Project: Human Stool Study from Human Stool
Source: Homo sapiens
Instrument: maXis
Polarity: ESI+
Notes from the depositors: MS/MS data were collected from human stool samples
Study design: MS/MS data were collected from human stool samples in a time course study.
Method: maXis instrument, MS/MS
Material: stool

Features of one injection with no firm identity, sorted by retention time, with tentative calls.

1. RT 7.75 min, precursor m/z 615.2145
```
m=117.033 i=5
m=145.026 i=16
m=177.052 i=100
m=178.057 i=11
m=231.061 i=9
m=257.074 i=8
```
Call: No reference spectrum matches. Candidate ion formulas, none certain: C25H35N4O14+ 0.09.

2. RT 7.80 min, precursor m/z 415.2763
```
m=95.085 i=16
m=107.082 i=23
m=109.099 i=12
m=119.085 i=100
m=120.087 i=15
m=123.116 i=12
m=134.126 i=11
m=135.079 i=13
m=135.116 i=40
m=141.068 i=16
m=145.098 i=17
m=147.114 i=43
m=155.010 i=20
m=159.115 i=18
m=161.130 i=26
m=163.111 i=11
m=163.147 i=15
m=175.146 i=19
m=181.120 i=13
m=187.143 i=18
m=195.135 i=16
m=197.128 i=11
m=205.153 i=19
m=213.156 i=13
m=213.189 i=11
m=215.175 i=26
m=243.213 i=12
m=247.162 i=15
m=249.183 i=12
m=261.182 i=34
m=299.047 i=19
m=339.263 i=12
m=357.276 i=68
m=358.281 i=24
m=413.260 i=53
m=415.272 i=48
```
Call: C24H40NaO4+; most likely C24H40O4 as [M+Na]+. No structure assigned. This scan alone may not settle the call.
Ranked candidates for C24H40O4 [M+Na]+: Deoxycholic acid, CC(CCC(=O)O)C1CCC2C3CCC4CC(O)CCC4(C)C3CC(O)C12C 18%; 1beta,3alpha-Dihydroxy-5beta-cholan-24-oic Acid, CC(CCC(=O)O)C1CCC2C3CCC4CC(O)CC(O)C4(C)C3CCC12C 9%; CC(CCC(=O)O)C1CCC2C3CCC4CC(O)CCC4(C)C3C(O)CC12C 8%; Hyodeoxycholic acid, CC(CCC(=O)O)C1CCC2C3CC(O)C4CC(O)CCC4(C)C3CCC12C 6%; Avideoxycholic acid, CC(CCC(=O)O)C1C(O)CC2C3CCC4CC(O)CCC4(C)C3CCC21C 6%; something else 53%
Peak formulas, by exact mass: 339.263 C22H36NaO+ loss of C2H4O3; 243.213 C18H27+ loss of C6H13NaO4; 195.135 C10H20NaO2+; 181.120 C9H18NaO2+; 135.079 C7H12NaO+

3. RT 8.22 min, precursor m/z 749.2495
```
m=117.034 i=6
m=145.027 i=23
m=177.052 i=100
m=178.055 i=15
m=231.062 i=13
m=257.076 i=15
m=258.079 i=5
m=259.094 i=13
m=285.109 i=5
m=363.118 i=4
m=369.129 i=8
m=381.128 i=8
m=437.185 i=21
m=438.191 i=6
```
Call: Ion formula probably C43H41O12+. Much of the strong signal is not assigned to this ion.

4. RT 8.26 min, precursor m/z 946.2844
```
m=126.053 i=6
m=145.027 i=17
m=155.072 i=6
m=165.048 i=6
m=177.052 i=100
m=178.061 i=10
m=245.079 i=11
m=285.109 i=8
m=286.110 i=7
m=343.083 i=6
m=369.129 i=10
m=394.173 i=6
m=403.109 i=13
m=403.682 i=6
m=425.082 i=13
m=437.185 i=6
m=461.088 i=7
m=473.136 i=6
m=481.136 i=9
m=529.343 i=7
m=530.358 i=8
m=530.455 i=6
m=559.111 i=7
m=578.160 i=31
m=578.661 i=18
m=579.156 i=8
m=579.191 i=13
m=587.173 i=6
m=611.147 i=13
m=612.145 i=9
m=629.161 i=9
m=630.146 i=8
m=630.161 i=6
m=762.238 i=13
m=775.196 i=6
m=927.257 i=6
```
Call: Ion formula probably C40H52NO25+.
Peak formulas, by exact mass: 775.196 C32H39O22+ loss of C8H13NO3; 630.161 C26H32NO17+; 629.161 C23H33O20+; 578.160 C19H32NO19+; 394.173 C16H28NO10+; 285.109 C17H17O4+; 245.079 C14H13O4+; 145.027 C9H5O2+

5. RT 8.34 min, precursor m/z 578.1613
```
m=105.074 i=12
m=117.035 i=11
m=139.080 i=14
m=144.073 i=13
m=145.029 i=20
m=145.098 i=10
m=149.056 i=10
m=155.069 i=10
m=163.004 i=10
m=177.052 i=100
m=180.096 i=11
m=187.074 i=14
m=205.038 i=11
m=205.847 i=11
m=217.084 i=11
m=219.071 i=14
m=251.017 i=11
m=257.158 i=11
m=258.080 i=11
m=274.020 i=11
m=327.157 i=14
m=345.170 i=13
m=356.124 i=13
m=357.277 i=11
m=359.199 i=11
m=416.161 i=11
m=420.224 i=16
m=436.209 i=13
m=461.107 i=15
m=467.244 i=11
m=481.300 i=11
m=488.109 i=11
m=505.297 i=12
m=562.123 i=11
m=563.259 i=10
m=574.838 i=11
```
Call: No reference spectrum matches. Candidate ion formulas, none certain: C26H32N3O8S2+ 0.08.

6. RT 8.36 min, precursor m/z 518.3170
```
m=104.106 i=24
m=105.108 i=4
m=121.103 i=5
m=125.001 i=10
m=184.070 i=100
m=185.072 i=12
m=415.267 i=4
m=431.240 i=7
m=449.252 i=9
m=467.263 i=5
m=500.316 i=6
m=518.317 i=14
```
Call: Ion formula probably C26H49NO7P+. This scan alone may not settle the call.

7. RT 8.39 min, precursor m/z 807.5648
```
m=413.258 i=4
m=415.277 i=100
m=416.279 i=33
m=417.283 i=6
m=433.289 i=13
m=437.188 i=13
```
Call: Composition C48H80NaO8+; not identified further. Much of the strong signal is not assigned to this ion.

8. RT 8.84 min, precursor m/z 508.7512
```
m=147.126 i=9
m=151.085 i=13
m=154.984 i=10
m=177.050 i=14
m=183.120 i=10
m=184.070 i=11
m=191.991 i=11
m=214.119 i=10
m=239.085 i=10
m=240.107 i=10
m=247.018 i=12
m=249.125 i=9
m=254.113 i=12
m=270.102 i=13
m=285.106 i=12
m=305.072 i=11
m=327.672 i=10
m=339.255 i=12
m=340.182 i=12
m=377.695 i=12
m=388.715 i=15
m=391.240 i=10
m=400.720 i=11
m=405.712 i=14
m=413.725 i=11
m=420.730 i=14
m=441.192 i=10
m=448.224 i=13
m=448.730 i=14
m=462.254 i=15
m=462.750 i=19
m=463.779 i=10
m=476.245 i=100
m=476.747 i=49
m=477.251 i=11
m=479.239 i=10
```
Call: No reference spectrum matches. Formula: undetermined. Mass differences fit CH2O2 to 462.750, C2H4O2 to 448.730. By mass alone: 147.126 C5H15N4O+.

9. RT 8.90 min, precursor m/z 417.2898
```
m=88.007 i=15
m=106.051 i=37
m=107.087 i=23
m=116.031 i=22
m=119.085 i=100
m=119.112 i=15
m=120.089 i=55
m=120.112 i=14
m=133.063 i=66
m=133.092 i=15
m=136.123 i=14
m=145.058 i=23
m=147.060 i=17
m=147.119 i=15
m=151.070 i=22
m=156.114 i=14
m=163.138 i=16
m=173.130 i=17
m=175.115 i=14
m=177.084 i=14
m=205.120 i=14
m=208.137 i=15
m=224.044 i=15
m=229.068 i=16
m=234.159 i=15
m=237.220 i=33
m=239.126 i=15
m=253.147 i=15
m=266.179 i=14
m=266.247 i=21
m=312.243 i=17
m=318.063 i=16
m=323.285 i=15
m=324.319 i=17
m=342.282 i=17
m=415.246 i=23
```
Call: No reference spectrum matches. Formula: undetermined. By mass alone: 120.112 C4H14N3O+, 107.087 C8H11+.

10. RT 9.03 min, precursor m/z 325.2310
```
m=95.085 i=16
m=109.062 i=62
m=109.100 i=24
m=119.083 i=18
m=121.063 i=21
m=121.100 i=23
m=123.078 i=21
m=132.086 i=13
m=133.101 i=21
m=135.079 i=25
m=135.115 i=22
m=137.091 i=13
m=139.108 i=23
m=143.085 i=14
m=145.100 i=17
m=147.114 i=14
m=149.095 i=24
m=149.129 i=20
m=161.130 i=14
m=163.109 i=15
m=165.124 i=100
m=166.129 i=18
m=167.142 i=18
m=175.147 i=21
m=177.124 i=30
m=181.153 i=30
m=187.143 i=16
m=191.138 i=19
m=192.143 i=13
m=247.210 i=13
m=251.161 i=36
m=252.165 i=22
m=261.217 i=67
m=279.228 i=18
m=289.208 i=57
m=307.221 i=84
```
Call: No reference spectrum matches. Candidate ion formulas, none certain: C14H33N2O6+ 0.09. Mass differences fit H2O to 307.221, 2 H2O to 289.208, CH2O2 to 279.228, CH2O2 + H2O to 261.217.

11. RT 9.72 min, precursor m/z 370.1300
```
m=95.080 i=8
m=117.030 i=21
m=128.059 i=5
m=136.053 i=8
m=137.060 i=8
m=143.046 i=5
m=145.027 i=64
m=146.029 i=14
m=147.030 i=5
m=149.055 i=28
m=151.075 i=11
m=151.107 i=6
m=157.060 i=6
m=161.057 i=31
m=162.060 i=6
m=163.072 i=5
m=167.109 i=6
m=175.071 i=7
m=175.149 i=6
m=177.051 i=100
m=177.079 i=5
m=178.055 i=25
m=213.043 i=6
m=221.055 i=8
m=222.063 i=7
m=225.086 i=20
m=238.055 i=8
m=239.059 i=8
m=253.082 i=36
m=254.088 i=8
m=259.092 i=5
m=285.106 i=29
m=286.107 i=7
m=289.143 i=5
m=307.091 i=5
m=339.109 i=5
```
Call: Composition C20H20NO6+; not identified further. Much of the strong signal is not assigned to this ion.

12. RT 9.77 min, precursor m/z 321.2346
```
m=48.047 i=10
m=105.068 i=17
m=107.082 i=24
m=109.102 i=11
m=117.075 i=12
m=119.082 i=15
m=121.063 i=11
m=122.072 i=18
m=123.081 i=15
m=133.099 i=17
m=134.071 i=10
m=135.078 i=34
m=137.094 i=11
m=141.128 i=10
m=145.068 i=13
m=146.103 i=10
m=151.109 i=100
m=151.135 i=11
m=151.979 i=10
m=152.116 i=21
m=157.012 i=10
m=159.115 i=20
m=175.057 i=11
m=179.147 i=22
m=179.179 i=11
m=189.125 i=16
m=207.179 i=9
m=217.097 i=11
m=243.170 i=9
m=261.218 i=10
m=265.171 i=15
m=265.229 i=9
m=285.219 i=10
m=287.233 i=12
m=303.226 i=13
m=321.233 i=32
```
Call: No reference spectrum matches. Formula: undetermined. Mass differences fit H2O to 303.226, C4H8 to 265.171. By mass alone: 109.102 C8H13+.

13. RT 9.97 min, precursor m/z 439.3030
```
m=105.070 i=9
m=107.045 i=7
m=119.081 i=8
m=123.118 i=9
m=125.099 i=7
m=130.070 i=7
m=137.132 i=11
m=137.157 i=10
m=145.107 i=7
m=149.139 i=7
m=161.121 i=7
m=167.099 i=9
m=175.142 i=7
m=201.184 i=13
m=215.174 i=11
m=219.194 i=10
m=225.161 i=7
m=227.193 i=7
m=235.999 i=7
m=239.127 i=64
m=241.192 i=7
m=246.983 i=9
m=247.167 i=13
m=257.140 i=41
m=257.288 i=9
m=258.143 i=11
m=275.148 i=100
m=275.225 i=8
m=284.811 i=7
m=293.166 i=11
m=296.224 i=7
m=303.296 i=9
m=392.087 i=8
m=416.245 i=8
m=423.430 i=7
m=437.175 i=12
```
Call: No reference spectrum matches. Formula: undetermined. By mass alone: 149.139 C5H17N4O+, 123.118 C9H15+.

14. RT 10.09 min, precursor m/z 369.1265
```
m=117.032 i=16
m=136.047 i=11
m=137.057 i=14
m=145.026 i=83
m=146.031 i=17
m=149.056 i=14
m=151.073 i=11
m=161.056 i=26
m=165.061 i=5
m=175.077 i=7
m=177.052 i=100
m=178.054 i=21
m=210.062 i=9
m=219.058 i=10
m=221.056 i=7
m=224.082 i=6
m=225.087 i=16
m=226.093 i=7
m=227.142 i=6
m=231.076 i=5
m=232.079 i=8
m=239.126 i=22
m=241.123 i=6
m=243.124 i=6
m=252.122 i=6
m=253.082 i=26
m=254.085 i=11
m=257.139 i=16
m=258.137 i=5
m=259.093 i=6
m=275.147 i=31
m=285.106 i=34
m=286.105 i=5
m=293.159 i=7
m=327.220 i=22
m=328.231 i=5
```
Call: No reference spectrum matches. Candidate ion formulas, none certain: C14H22N2NaO8+ 0.08.

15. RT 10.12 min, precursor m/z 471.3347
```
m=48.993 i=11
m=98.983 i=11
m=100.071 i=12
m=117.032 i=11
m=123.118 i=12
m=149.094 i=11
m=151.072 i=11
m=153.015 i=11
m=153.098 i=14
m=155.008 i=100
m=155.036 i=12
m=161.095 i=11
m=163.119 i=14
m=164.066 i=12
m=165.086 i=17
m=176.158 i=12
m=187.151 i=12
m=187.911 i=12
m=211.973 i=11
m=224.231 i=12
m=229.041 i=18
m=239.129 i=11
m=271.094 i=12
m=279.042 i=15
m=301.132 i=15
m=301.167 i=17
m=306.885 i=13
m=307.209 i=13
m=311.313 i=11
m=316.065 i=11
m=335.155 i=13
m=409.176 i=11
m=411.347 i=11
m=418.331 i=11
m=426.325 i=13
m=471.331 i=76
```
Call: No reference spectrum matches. Formula: undetermined. By mass alone: 123.118 C9H15+.

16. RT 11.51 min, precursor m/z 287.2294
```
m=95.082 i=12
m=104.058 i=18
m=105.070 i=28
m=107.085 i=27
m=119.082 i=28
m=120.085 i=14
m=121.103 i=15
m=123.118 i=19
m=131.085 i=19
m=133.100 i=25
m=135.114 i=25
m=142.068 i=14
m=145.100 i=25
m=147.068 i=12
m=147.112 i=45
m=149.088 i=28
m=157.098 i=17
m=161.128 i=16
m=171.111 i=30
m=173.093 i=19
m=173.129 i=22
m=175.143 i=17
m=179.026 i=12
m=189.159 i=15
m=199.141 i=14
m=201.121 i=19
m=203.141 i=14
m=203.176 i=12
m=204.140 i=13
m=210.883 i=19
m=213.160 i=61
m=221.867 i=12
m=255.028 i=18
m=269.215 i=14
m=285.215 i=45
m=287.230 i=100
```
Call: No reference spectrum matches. Candidate ion formulas, none certain: C15H31N2O3+ 0.11.
